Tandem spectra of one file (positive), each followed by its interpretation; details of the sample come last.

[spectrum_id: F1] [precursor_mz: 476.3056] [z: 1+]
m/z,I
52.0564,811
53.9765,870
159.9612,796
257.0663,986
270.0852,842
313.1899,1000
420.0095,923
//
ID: Ion formula probably C20H46NO11+. A better scan would help confirm this. Some main peaks are unassigned, so the spectrum may be mixed. Retention 0.7 min. Energy setting: 50.

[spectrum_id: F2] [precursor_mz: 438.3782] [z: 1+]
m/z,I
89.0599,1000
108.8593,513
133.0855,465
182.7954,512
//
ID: Ion C23H52NO6+, likely [M+NH4]+ of C23H48O6; structure open. Class: Organooxygen compounds. A better scan would help confirm this. Retention 0.7 min. Energy setting: 50.
Candidates for C23H48O6 [M+NH4]+, with the chance of each: 2-[2-[2-[2-(2-tridecoxyethoxy)ethoxy]ethoxy]ethoxy]ethanol, CCCCCCCCCCCCCOCCOCCOCCOCCOCCO, p=0.30 | other, p=0.70

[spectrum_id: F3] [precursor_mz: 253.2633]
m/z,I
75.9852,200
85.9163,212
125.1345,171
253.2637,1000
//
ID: Ion formula probably C16H33N2+. A better scan would help confirm this. Retention 0.7 min. Energy setting: 50.

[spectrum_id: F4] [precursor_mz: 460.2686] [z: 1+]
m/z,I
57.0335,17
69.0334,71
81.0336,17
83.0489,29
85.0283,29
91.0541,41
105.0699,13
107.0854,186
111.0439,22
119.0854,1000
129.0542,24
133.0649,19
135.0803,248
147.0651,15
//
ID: Ion formula probably C26H38NO6+. A better scan would help confirm this. Retention 0.8 min. Energy setting: 50.
Fragment ions: m/z 69.0334 C4H5O+ | m/z 91.0541 C7H7+ | m/z 107.0854 C8H11+ | m/z 119.0854 C9H11+ | m/z 135.0803 C9H11O+

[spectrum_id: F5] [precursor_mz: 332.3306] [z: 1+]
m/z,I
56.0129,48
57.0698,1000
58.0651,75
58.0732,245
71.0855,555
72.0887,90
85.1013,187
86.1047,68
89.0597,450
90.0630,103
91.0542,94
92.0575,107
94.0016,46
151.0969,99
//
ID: Ion formula probably C23H42N+. Class: Benzene and substituted derivatives. A better scan would help confirm this. Retention 0.8 min. Energy setting: 50.
Fragment ions: m/z 57.0698 C4H9+ | m/z 58.0651 C3H8N+ | m/z 71.0855 C5H11+ | m/z 85.1013 C6H13+ | m/z 91.0542 C7H7+

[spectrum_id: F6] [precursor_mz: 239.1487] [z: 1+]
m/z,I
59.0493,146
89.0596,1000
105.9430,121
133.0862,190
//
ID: [M+H]+ of C10H22O6; best candidate, uncertain: pentaethylene glycol, OCCOCCOCCOCCOCCO. Retention 0.7 min. Energy setting: 50.
Candidates for C10H22O6 [M+H]+, with the chance of each: pentaethylene glycol, OCCOCCOCCOCCOCCO, p=0.52 | other, p=0.48
Fragment ions: m/z 59.0493 C3H7O+ | m/z 89.0596 C4H9O2+ | m/z 133.0862 C6H13O3+

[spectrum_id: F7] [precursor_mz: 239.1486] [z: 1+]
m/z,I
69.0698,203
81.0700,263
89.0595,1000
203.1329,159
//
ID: Ion C10H23O6+, likely [M+H]+ of C10H22O6; structure open. Retention 0.8 min. Energy setting: 50.
Candidates for C10H22O6 [M+H]+, with the chance of each: pentaethylene glycol, OCCOCCOCCOCCOCCO, p=0.46 | other, p=0.54
Fragment ions: m/z 69.0698 C5H9+ | m/z 81.0700 C6H9+ | m/z 89.0595 C4H9O2+

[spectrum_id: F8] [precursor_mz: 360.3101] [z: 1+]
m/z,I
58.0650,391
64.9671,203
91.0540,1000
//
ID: Ion formula probably C20H42NO4+. A better scan would help confirm this. Retention 0.8 min. Energy setting: 50.
Fragment ions: m/z 58.0650 C3H8N+ | m/z 91.0540 C7H7+

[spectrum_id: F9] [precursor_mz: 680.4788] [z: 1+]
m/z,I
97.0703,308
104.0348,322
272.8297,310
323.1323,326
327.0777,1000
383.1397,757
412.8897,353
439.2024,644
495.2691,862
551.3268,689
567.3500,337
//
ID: [M+NH4]+ of C42H63O4P; best candidate, uncertain: Tris(2,4-di-tert-butylphenyl)phosphate, CC(C)(C)c1ccc(OP(=O)(Oc2ccc(C(C)(C)C)cc2C(C)(C)C)Oc2ccc(C(C)(C)C)cc2C(C)(C)C)c(C(C)(C)C)c1. Class: Organic phosphoric acids and derivatives. This ion alone may not settle the call. Retention 0.7 min. Energy setting: 50.
Fragment ions: m/z 327.0777 C18H16O4P+ | m/z 383.1397 C22H24O4P+ | m/z 439.2024 C26H32O4P+ | m/z 551.3268 C34H48O4P+

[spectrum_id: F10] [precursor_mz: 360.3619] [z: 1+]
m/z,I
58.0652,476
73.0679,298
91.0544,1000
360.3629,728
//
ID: Likely Cetalkonium, CCCCCCCCCCCCCCCC[N+](C)(C)Cc1ccccc1 or a close isomer (C25H46N, [M]+). Class: Benzene and substituted derivatives. Retention 0.7 min. Energy setting: 50.
Candidates for C25H46N [M]+, with the chance of each: Cetalkonium, CCCCCCCCCCCCCCCC[N+](C)(C)Cc1ccccc1, p=0.76 | benzyl-(2-ethyltetradecyl)-dimethylazanium, CCCCCCCCCCCCC(CC)C[N+](C)(C)Cc1ccccc1, p=0.03 | benzyl-dimethyl-(2-methylpentadecyl)azanium, CCCCCCCCCCCCCC(C)C[N+](C)(C)Cc1ccccc1, p=0.03 | other, p=0.18
Fragment ions: m/z 58.0652 C3H8N+ | m/z 91.0544 C7H7+ | m/z 360.3629 C25H46N+ (precursor)

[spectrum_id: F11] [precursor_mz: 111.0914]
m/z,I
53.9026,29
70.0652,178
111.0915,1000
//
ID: Composition C6H11N2+; not identified further. A better scan would help confirm this. Retention 0.7 min. Energy setting: 50.
Fragment ions: m/z 70.0652 C4H8N+ (loss of C2H3N) | m/z 111.0915 C6H11N2+ (precursor)

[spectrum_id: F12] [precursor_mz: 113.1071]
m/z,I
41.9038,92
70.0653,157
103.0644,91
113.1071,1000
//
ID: Composition C6H13N2+; not identified further. Retention 0.7 min. Energy setting: 50.

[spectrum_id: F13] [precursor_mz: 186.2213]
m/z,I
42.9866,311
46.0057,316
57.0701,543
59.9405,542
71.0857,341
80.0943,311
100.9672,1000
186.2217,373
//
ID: Ion formula probably C12H28N+. Some main peaks are unassigned, so the spectrum may be mixed. The spectrum may be mixed. Retention 0.7 min. Energy setting: 50.

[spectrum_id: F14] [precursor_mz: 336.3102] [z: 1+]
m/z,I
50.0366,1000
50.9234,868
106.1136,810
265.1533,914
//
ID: Ion formula probably C18H42NO4+. This ion alone may not settle the call. Some main peaks are unassigned, so the spectrum may be mixed. Retention 0.7 min. Energy setting: 50.

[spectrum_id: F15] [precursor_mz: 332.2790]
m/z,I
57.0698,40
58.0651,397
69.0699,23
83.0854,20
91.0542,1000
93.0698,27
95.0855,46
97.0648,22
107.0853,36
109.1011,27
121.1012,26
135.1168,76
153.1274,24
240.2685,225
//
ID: Composition C18H38NO4+; not identified further. A better scan would help confirm this. The spectrum may be mixed. Retention 0.8 min. Energy setting: 50.
Fragment ions: m/z 57.0698 C4H9+ | m/z 91.0542 C7H7+ | m/z 95.0855 C7H11+ | m/z 135.1168 C10H15+ | m/z 240.2685 C16H34N+ (loss of C2H4O4)

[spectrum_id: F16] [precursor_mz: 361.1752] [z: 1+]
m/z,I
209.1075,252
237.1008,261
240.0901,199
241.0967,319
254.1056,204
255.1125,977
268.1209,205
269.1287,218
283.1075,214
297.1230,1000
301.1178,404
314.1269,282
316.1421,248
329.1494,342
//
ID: Ion C19H25N2O5+, likely [M+H]+ of C19H24N2O5; structure open. Retention 0.8 min. Energy setting: 50.
Fragment ions: m/z 209.1075 C14H13N2+ | m/z 240.0901 C14H12N2O2+• | m/z 241.0967 C14H13N2O2+ | m/z 254.1056 C15H14N2O2+• | m/z 255.1125 C15H15N2O2+ | m/z 268.1209 C16H16N2O2+• | m/z 269.1287 C16H17N2O2+ (loss of C3H8O3) | m/z 283.1075 C16H15N2O3+ (loss of C3H10O2) | m/z 297.1230 C17H17N2O3+ (loss of C2H8O2) | m/z 301.1178 C16H17N2O4+ (loss of C3H8O) | m/z 316.1421 C17H20N2O4+• | m/z 329.1494 C18H21N2O4+ (loss of CH4O)

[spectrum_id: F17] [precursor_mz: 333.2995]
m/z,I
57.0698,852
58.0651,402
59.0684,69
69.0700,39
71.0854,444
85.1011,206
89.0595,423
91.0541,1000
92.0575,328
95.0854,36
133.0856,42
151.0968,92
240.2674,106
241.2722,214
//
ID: Tentatively 2-[2-(2-tridecoxyethoxy)ethoxy]ethanol, CCCCCCCCCCCCCOCCOCCOCCO or a related isomer (C19H40O4, [M+H]+). Class: Organooxygen compounds. The spectrum may be mixed. Retention 0.8 min. Energy setting: 50.
Candidates for C19H40O4 [M+H]+, with the chance of each: 2-[2-(2-tridecoxyethoxy)ethoxy]ethanol, CCCCCCCCCCCCCOCCOCCOCCO, p=0.55 | 2-[2-[2-(11-methyldodecoxy)ethoxy]ethoxy]ethanol, CC(C)CCCCCCCCCCOCCOCCOCCO, p=0.06 | other, p=0.39
Fragment ions: m/z 57.0698 C4H9+ | m/z 71.0854 C5H11+ | m/z 85.1011 C6H13+ | m/z 91.0541 C7H7+ | m/z 151.0968 C6H15O4+

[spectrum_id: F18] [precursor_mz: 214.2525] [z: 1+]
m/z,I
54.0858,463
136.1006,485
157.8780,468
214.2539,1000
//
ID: Ion formula probably C14H32N+. Some main peaks are unassigned, so the spectrum may be mixed. Retention 0.7 min. Energy setting: 50.

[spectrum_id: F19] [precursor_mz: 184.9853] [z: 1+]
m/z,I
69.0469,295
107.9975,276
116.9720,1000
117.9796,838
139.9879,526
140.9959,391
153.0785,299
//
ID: Reads as inorganic or metal-containing ion. Retention 0.7 min. Energy setting: 50.

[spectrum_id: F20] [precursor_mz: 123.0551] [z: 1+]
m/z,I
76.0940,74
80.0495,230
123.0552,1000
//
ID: Ion C6H7N2O+, likely [M+H]+ of C6H6N2O; structure open. A better scan would help confirm this. Retention 0.7 min. Energy setting: 50.
Candidates for C6H6N2O [M+H]+, with the chance of each: Nicotinamide, NC(=O)c1cccnc1, p=0.39 | Isonicotinamide, NC(=O)c1ccncc1, p=0.11 | 4H-pyrrolo[1,2-e][1,2,5]oxadiazine, C1=NOc2cccn2C1, p=0.07 | other, p=0.43
Fragment ions: m/z 80.0495 C5H6N+ (loss of HNCO) | m/z 123.0552 C6H7N2O+ (precursor)

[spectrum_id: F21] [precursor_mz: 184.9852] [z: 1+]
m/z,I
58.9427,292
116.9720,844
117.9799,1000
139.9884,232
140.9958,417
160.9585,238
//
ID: Reads as inorganic or metal-containing ion. Retention 0.7 min. Energy setting: 50.

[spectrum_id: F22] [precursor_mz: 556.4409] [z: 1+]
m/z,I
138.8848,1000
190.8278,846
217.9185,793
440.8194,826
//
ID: Ion formula probably C28H62NO9+. A better scan would help confirm this. Some main peaks are unassigned, so the spectrum may be mixed. Retention 0.7 min. Energy setting: 50.

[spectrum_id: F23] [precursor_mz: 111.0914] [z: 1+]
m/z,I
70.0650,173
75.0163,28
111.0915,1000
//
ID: Composition C6H11N2+; not identified further. A better scan would help confirm this. Retention 0.8 min. Energy setting: 50.
Fragment ions: m/z 70.0650 C4H8N+ (loss of C2H3N) | m/z 111.0915 C6H11N2+ (precursor)

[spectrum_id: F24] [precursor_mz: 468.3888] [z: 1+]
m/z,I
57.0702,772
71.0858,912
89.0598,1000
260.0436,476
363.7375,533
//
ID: Ion formula probably C24H54NO7+. Retention 0.7 min. Energy setting: 50.
Candidates for C24H50O7 [M+NH4]+, with the chance of each: Hexaethylene glycol monododecyl ether, CCCCCCCCCCCCOCCOCCOCCOCCOCCOCCO, p=0.40 | other, p=0.60
Fragment ions: m/z 57.0702 C4H9+ | m/z 71.0858 C5H11+

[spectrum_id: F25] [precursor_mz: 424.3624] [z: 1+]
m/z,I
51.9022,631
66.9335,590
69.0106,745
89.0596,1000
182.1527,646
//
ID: Composition C22H50NO6+; not identified further. A better scan would help confirm this. Some main peaks are unassigned, so the spectrum may be mixed. Retention 0.7 min. Energy setting: 50.

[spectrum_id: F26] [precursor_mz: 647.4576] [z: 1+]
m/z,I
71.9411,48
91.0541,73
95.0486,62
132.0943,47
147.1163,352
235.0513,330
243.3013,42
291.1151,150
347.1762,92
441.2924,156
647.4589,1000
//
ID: [M+H]+ of C42H63O3P; best candidate, uncertain: Irgafos 168, CC(C)(C)c1ccc(OP(Oc2ccc(C(C)(C)C)cc2C(C)(C)C)Oc2ccc(C(C)(C)C)cc2C(C)(C)C)c(C(C)(C)C)c1. Class: Benzene and substituted derivatives. Retention 0.8 min. Energy setting: 50.
Candidates for C42H63O3P [M+H]+, with the chance of each: Irgafos 168, CC(C)(C)c1ccc(OP(Oc2ccc(C(C)(C)C)cc2C(C)(C)C)Oc2ccc(C(C)(C)C)cc2C(C)(C)C)c(C(C)(C)C)c1, p=0.58 | tris(3,5-ditert-butylphenyl) phosphite, CC(C)(C)c1cc(OP(Oc2cc(C(C)(C)C)cc(C(C)(C)C)c2)Oc2cc(C(C)(C)C)cc(C(C)(C)C)c2)cc(C(C)(C)C)c1, p=0.03 | tris(2,5-ditert-butylphenyl) phosphite, CC(C)(C)c1ccc(C(C)(C)C)c(OP(Oc2cc(C(C)(C)C)ccc2C(C)(C)C)Oc2cc(C(C)(C)C)ccc2C(C)(C)C)c1, p=0.03 | other, p=0.36
Fragment ions: m/z 91.0541 C7H7+ | m/z 147.1163 C11H15+ | m/z 235.0513 C12H12O3P+ | m/z 291.1151 C16H20O3P+ | m/z 347.1762 C20H28O3P+ | m/z 647.4589 C42H64O3P+ (precursor)

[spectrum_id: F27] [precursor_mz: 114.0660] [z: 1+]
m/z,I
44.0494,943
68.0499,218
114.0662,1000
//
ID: Ion C4H8N3O+, likely [M+H]+ of C4H7N3O; structure open. Retention 0.7 min. Energy setting: 50.
Candidates for C4H7N3O [M+H]+, with the chance of each: Creatinine, CN1CC(=O)NC1=N, p=0.40 | other, p=0.60
Fragment ions: m/z 44.0494 C2H6N+ (loss of C2H2N2O) | m/z 114.0662 C4H8N3O+ (precursor)

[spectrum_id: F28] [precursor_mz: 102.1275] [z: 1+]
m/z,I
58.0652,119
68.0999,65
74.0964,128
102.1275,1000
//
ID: Ion C6H16N+, likely [M+H]+ of C6H15N; structure open. Class: Organonitrogen compounds. Retention 0.7 min. Energy setting: 50.
Candidates for C6H15N [M+H]+, with the chance of each: Triethylamine, CCN(CC)CC, p=0.41 | hexylamine, CCCCCCN, p=0.29 | 1,3-Dimethylbutylamine, CC(C)CC(C)N, p=0.05 | other, p=0.25
Fragment ions: m/z 58.0652 C3H8N+ (loss of C3H8) | m/z 74.0964 C4H12N+ (loss of C2H4) | m/z 102.1275 C6H16N+ (precursor)

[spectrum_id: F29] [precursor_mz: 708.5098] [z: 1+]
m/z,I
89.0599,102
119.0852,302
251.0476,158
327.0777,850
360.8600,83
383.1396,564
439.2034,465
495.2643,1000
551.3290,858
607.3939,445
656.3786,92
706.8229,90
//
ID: No annotation. Retention 0.8 min. Energy setting: 50.

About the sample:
Acquired on: Thermo Orbitrap Exploris 240
Sample: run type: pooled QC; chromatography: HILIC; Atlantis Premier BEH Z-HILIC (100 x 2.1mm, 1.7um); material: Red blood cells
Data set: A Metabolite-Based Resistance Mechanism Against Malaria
